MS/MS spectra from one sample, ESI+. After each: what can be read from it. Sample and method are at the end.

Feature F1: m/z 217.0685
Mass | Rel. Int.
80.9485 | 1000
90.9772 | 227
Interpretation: Reads as inorganic or metal-containing ion. This scan alone may not settle the call. It comes off at 0.6 min.

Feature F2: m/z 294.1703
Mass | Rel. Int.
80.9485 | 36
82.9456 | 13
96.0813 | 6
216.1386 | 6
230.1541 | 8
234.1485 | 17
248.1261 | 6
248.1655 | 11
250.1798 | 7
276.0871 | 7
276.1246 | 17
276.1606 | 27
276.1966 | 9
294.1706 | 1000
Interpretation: The ion is C16H24NO4+. This scan alone may not settle the call. It comes off at 0.7 min.

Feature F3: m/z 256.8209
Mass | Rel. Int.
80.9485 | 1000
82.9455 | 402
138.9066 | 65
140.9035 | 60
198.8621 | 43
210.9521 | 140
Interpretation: Reads as inorganic or metal-containing ion. It comes off at 0.7 min.

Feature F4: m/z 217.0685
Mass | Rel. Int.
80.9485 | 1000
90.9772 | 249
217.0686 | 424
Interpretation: Reads as inorganic or metal-containing ion. It comes off at 0.7 min.

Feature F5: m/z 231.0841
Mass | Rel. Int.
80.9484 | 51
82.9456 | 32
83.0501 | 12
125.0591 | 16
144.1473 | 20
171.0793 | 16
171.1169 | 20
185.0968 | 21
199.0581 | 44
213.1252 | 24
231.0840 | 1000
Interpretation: Best ion formula, uncertain: C8H16NaO6+. This scan alone may not settle the call. It comes off at 0.7 min.

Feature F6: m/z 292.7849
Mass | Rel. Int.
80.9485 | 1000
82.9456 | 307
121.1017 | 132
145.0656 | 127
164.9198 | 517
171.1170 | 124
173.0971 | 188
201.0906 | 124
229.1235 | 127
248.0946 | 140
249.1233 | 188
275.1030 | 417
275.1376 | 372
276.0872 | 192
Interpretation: Reads as inorganic or metal-containing ion. This scan alone may not settle the call. It comes off at 0.8 min.

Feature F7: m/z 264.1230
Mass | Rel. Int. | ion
110.0610 | 13 | C6H8NO+ loss of C8H10O3
119.0861 | 12 | C9H11+ loss of C5H7NO4
147.0807 | 13 | C10H11O+ loss of C4H7NO3
178.0871 | 13 | C10H12NO2+ loss of C4H6O2
202.1236 | 17 | C13H16NO+ loss of CH2O3
204.1027 | 23 | C12H14NO2+ loss of C2H4O2
218.0818 | 19 | C12H12NO3+ loss of C2H6O
218.1175 | 34 | C13H16NO2+ loss of CH2O2
219.1142 | 17 | 
246.0742 | 15 | 
246.1117 | 62 | 
246.1504 | 15 | 
247.1096 | 27 | 
264.1241 | 1000 | C14H18NO4+ (precursor)
Interpretation: The ion is C14H18NO4+. It comes off at 0.9 min.

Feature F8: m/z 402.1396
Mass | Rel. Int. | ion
247.0969 | 207 | C14H15O4+ loss of C3H9NO6
259.0972 | 235 | C15H15O4+ loss of C2H9NO6
275.0915 | 388 | C15H15O5+ loss of C2H9NO5
293.1021 | 210 | C15H17O6+ loss of C2H7NO4
303.0866 | 517 | C16H15O6+ loss of CH9NO4
303.1228 | 220 | 
321.0971 | 748 | C16H17O7+ loss of CH7NO3
321.1341 | 234 | 
331.0809 | 221 | 
339.1083 | 340 | C16H19O8+ loss of CH5NO2
349.0916 | 604 | 
349.1285 | 297 | 
367.1022 | 1000 | 
385.1119 | 453 | 
Interpretation: Likely formula C17H20O10 ([M+NH4]+, ion C17H24NO10+). It comes off at 0.9 min.

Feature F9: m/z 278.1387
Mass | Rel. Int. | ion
105.0698 | 11 | C8H9+ loss of C7H11NO4
188.1067 | 10 | C12H14NO+ loss of C3H6O3
214.0871 | 11 | C13H12NO2+ loss of C2H8O2
214.1236 | 12 | C14H16NO+ loss of CH2O2 + H2O
218.1167 | 13 | 
232.0957 | 12 | 
232.1344 | 25 | C14H18NO2+ loss of CH2O2
234.1122 | 11 | C13H16NO3+ loss of C2H4O
242.0808 | 10 | 
260.0957 | 20 | 
260.1263 | 48 | 
260.1662 | 12 | 
261.1249 | 22 | 
278.1397 | 1000 | C15H20NO4+ (precursor)
Interpretation: The ion is C15H20NO4+. It comes off at 0.9 min.

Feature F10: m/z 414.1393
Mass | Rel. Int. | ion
100.0761 | 513 | 
201.0915 | 240 | C13H13O2+
243.1026 | 216 | C15H15O3+ loss of C3H9NO7
287.0919 | 273 | C16H15O5+ loss of C2H9NO5
315.0865 | 325 | C17H15O6+ loss of CH9NO4
315.1230 | 260 | 
333.0974 | 607 | C17H17O7+ loss of CH7NO3
343.0812 | 219 | C18H15O7+ loss of H9NO3
351.1080 | 525 | C17H19O8+ loss of CH5NO2
361.0894 | 605 | 
361.1340 | 318 | 
379.1014 | 1000 | 
397.1146 | 717 | C18H21O10+ loss of NH3
414.1359 | 284 | C18H24NO10+ (precursor)
Interpretation: The ion is C18H24NO10+. It comes off at 0.9 min.

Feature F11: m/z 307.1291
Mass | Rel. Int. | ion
176.1072 | 33 | C11H14NO+ loss of C4H5NO4
177.1152 | 33 | C11H15NO+•
244.0961 | 24 | 
245.1290 | 30 | C14H17N2O2+ loss of CH2O3
247.1074 | 22 | C13H15N2O3+ loss of C2H4O2
261.1230 | 56 | 
263.1395 | 30 | C14H19N2O3+ loss of CO2
271.1062 | 25 | 
278.1499 | 70 | 
289.0821 | 46 | 
289.1185 | 160 | C15H17N2O4+ loss of H2O
289.1529 | 38 | 
290.1032 | 26 | C15H16NO5+ loss of NH3
307.1300 | 1000 | C15H19N2O5+ (precursor)
Interpretation: Best ion formula, uncertain: C15H19N2O5+. It comes off at 1.0 min.

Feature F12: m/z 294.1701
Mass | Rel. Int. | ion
111.0445 | 19 | C6H7O2+ loss of C10H17NO2
161.0968 | 13 | C11H13O+ loss of C5H11NO3
221.1178 | 26 | C13H17O3+ loss of C3H7NO
230.0816 | 13 | 
234.1128 | 13 | C13H16NO3+ loss of C3H8O
234.1492 | 13 | C14H20NO2+ loss of C2H4O2
248.0931 | 18 | 
248.1297 | 19 | C14H18NO3+ loss of C2H6O
262.1285 | 20 | 
276.0881 | 45 | 
276.1270 | 32 | 
276.1663 | 25 | 
277.1190 | 27 | 
294.1708 | 1000 | C16H24NO4+ (precursor)
Interpretation: Best ion formula, uncertain: C16H24NO4+. It comes off at 1.0 min.

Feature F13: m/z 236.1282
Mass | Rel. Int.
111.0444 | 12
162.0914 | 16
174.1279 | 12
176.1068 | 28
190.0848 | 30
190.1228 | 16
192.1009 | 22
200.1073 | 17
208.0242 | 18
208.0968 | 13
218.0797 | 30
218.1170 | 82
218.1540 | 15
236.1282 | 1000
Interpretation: The ion is C13H18NO3+. It comes off at 1.0 min.

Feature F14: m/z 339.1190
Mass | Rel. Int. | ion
124.0759 | 85 | C7H10NO+
229.0864 | 97 | C14H13O3+ loss of CH6N2O4
275.1015 | 177 | C11H17NO7+•
276.0871 | 91 | C14H14NO5+ loss of CH5NO2
277.1184 | 109 | C14H17N2O4+ loss of CH2O3
293.1133 | 219 | C14H17N2O5+ loss of CH2O2
294.0986 | 88 | C14H16NO6+ loss of CH3NO
303.0967 | 209 | 
303.1333 | 150 | 
321.1078 | 544 | 
321.1452 | 294 | 
322.0906 | 120 | 
322.1337 | 120 | 
339.1188 | 1000 | C15H19N2O7+ (precursor)
Interpretation: Likely formula C15H18N2O7 ([M+H]+, ion C15H19N2O7+). It comes off at 1.0 min.

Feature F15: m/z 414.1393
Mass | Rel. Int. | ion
241.0863 | 232 | C15H13O3+ loss of C3H11NO7
287.0926 | 294 | C16H15O5+ loss of C2H9NO5
305.1036 | 226 | C16H17O6+ loss of C2H7NO4
315.0866 | 343 | C17H15O6+ loss of CH9NO4
315.1239 | 255 | 
333.0974 | 699 | C17H17O7+ loss of CH7NO3
333.1347 | 230 | 
343.1174 | 200 | 
351.1089 | 434 | C17H19O8+ loss of CH5NO2
361.0925 | 704 | C18H17O8+ loss of 2 H2O + NH3
361.1294 | 255 | 
379.1021 | 1000 | 
397.1142 | 625 | C18H21O10+ loss of NH3
414.1353 | 220 | 
Interpretation: Likely formula C18H20O10 ([M+NH4]+, ion C18H24NO10+). It comes off at 1.0 min.

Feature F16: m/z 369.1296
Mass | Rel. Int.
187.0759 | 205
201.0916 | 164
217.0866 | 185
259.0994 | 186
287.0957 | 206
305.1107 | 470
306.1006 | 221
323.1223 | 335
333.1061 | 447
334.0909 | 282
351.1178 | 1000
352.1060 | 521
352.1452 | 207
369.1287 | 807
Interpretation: Best ion formula, uncertain: C16H21N2O8+. This scan alone may not settle the call. It comes off at 1.1 min.

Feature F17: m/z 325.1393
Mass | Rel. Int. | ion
159.0812 | 41 | C11H11O+ loss of C4H10N2O5
173.0964 | 45 | C12H13O+ loss of C3H8N2O5
261.1216 | 52 | 
262.1087 | 54 | C14H16NO4+ loss of CH5NO2
279.0964 | 62 | 
279.1339 | 88 | C14H19N2O4+ loss of CH2O2
280.1212 | 42 | 
289.0808 | 60 | 
289.1177 | 83 | 
307.0919 | 181 | 
307.1289 | 288 | C15H19N2O5+ loss of H2O
307.1657 | 73 | 
308.1162 | 108 | 
325.1411 | 1000 | C15H21N2O6+ (precursor)
Interpretation: Likely formula C15H20N2O6 ([M+H]+, ion C15H21N2O6+). It comes off at 1.1 min.

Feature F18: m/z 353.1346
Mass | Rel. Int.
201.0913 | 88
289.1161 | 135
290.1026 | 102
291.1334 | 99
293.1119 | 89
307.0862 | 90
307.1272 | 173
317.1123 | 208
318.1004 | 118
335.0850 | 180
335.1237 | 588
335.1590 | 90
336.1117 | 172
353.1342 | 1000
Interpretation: Best ion formula, uncertain: C16H21N2O7+. It comes off at 1.2 min.

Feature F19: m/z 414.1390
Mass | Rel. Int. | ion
243.1016 | 215 | C15H15O3+ loss of C3H9NO7
259.0970 | 192 | C15H15O4+ loss of C3H9NO6
269.0816 | 171 | C16H13O4+ loss of C2H11NO6
287.0918 | 308 | C16H15O5+ loss of C2H9NO5
305.1031 | 205 | C16H17O6+ loss of C2H7NO4
315.0868 | 353 | C17H15O6+ loss of CH9NO4
333.0988 | 364 | 
343.0821 | 194 | C18H15O7+ loss of H9NO3
351.1103 | 303 | 
361.0919 | 603 | C18H17O8+ loss of 2 H2O + NH3
361.1296 | 267 | 
379.1020 | 1000 | 
379.1401 | 173 | 
397.1119 | 526 | 
Interpretation: Likely formula C18H20O10 ([M+NH4]+, ion C18H24NO10+). It comes off at 1.2 min.

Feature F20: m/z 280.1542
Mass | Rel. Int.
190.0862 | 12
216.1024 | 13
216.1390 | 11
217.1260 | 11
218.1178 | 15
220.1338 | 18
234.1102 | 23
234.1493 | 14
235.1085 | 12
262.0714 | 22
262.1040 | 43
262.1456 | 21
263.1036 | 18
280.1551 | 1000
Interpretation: The ion is C15H22NO4+. It comes off at 1.2 min.

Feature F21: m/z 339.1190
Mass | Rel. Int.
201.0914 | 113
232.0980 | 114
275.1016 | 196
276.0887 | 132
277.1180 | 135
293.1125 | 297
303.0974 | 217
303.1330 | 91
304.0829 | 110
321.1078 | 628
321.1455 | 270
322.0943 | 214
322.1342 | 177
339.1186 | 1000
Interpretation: Likely formula C15H18N2O7 ([M+H]+, ion C15H19N2O7+). It comes off at 1.2 min.

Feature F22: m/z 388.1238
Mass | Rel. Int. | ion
243.1020 | 327 | C15H15O3+ loss of CH7NO7
261.0758 | 380 | C14H13O5+ loss of C2H9NO5
271.0967 | 330 | 
289.0711 | 437 | C15H13O6+ loss of CH9NO4
289.1074 | 537 | 
307.0818 | 883 | C15H15O7+ loss of CH7NO3
307.1176 | 495 | 
317.1022 | 380 | 
325.0926 | 550 | C15H17O8+ loss of CH5NO2
335.0762 | 679 | C16H15O8+ loss of 2 H2O + NH3
335.1128 | 792 | 
353.0865 | 1000 | 
353.1243 | 680 | 
371.0926 | 573 | 
Interpretation: The ion is C16H22NO10+. It comes off at 1.2 min.

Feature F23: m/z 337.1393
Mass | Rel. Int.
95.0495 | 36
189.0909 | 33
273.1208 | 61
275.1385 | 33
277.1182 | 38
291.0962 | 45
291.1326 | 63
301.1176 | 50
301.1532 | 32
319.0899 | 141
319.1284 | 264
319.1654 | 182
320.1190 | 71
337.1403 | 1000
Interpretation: Best ion formula, uncertain: C16H21N2O6+. It comes off at 1.2 min.

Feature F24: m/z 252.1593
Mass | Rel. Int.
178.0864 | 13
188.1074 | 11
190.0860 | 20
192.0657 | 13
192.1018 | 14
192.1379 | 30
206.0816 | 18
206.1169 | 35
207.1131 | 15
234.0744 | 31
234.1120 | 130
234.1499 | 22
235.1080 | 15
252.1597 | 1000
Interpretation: Best ion formula, uncertain: C14H22NO3+. It comes off at 1.3 min.

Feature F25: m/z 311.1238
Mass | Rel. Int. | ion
110.0605 | 75 | C6H8NO+
209.1178 | 72 | C12H17O3+ loss of C2H2N2O3
247.1073 | 139 | 
248.0911 | 120 | 
249.1237 | 110 | C13H17N2O3+ loss of CH2O3
251.1031 | 67 | C12H15N2O4+ loss of C2H4O2
265.1190 | 221 | C13H17N2O4+ loss of CH2O2
266.1040 | 81 | 
275.1021 | 142 | 
276.0882 | 99 | C14H14NO5+ loss of H2O + NH3
293.1135 | 540 | C14H17N2O5+ loss of H2O
293.1509 | 176 | 
294.0951 | 135 | 
311.1250 | 1000 | C14H19N2O6+ (precursor)
Interpretation: Likely formula C14H18N2O6 ([M+H]+, ion C14H19N2O6+). It comes off at 1.3 min.

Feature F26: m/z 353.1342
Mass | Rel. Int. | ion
246.1129 | 74 | C14H16NO3+ loss of C2H5NO4
289.1137 | 147 | 
290.1027 | 100 | C15H16NO5+ loss of CH5NO2
291.1344 | 97 | C15H19N2O4+ loss of CH2O3
293.1142 | 99 | C14H17N2O5+ loss of C2H4O2
307.0907 | 77 | 
307.1281 | 170 | 
317.1125 | 184 | 
318.0992 | 98 | 
335.0852 | 182 | 
335.1237 | 572 | C16H19N2O6+ loss of H2O
335.1601 | 104 | 
336.1095 | 181 | C16H18NO7+ loss of NH3
353.1351 | 1000 | C16H21N2O7+ (precursor)
Interpretation: Best ion formula, uncertain: C16H21N2O7+. It comes off at 1.3 min.

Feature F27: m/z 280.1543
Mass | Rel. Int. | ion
192.1020 | 12 | C11H14NO2+ loss of C4H8O2
216.1024 | 17 | C13H14NO2+ loss of C2H8O2
216.1387 | 17 | C14H18NO+ loss of CH2O2 + H2O
220.0972 | 13 | C12H14NO3+ loss of C3H8O
220.1338 | 13 | C13H18NO2+ loss of C2H4O2
234.1136 | 20 | C13H16NO3+ loss of C2H6O
234.1483 | 25 | 
235.1082 | 14 | 
244.0971 | 12 | 
262.0701 | 10 | 
262.1049 | 40 | 
262.1451 | 26 | C15H20NO3+ loss of H2O
263.1033 | 19 | 
280.1550 | 1000 | C15H22NO4+ (precursor)
Interpretation: The ion is C15H22NO4+. It comes off at 1.3 min.

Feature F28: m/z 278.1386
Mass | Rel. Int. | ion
124.0759 | 11 | C7H10NO+ loss of C8H10O3
125.0597 | 13 | C7H9O2+ loss of C8H11NO2
126.0914 | 11 | C7H12NO+ loss of C8H8O3
216.1389 | 16 | C14H18NO+ loss of CH2O3
218.1180 | 18 | C13H16NO2+ loss of C2H4O2
232.0977 | 18 | C13H14NO3+ loss of C2H6O
232.1346 | 22 | C14H18NO2+ loss of CH2O2
234.1119 | 12 | 
250.1060 | 27 | 
260.0929 | 25 | 
260.1298 | 51 | C15H18NO3+ loss of H2O
260.1641 | 11 | 
261.1244 | 22 | 
278.1397 | 1000 | C15H20NO4+ (precursor)
Interpretation: Likely formula C15H19NO4 ([M+H]+, ion C15H20NO4+). It comes off at 1.3 min.

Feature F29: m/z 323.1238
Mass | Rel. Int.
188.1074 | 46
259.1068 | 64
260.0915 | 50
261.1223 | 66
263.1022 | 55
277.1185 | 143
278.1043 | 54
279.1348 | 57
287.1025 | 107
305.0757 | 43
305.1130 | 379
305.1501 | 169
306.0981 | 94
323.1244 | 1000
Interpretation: The ion is C15H19N2O6+. It comes off at 1.3 min.

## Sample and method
Source given for the study: environmental samples
Mass spectrometer: Q Exactive
Study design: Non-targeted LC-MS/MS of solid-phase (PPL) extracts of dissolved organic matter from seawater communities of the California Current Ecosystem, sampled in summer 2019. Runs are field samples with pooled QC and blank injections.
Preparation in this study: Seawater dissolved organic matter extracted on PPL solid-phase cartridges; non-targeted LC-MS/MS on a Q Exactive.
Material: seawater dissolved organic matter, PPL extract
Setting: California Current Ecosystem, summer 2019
Extract: PPL solid-phase extraction
Dataset: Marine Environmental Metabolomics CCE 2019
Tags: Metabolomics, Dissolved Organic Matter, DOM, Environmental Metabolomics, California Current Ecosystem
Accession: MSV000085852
